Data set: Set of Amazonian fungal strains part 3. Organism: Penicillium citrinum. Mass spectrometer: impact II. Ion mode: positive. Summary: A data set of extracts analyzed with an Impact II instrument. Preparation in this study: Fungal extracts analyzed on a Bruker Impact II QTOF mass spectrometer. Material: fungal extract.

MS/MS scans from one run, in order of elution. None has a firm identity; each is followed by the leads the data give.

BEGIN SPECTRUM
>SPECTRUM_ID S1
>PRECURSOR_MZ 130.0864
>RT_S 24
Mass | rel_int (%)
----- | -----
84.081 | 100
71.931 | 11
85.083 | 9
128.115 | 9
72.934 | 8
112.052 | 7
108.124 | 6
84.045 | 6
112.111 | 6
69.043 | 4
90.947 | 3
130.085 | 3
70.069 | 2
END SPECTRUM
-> Best ion formula, uncertain: C6H12NO2+. Possibly formed in the source. Confidence 0.85.
Assigned peaks: 84.045: C4H6NO+ (loss of C2H6O); 84.081: C5H10N+ (loss of CH2O2); 130.085: precursor

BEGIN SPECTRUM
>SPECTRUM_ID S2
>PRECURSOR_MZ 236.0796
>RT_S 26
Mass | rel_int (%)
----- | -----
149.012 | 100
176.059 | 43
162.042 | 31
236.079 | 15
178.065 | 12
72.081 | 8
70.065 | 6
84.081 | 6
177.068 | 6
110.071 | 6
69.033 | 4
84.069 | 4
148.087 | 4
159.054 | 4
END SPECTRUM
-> Best ion formula, uncertain: C9H15KN3O2+. Another ion of the same compound would help confirm this. Confidence 0.53.
Assigned peaks: 69.033: C4H5O+; 70.065: C4H8N+; 72.081: C4H10N+; 84.081: C5H10N+; 110.071: C5H8N3+; 149.012: C5H6KN2O+ (loss of C4H9NO); 162.042: C6H9KN3+ (loss of C3H6O2); 176.059: C7H11KN3+ (loss of C2H4O2); 236.079: precursor

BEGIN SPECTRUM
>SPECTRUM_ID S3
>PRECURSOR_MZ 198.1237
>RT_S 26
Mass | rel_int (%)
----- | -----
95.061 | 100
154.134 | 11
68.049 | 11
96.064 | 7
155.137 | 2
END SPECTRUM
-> C9H16N3O2+; most likely C9H15N3O2 as [M+H]+. No structure assigned. Confidence 0.82.
Assigned peaks: 68.049: C4H6N+; 95.061: C5H7N2+; 154.134: C8H16N3+ (loss of CO2)
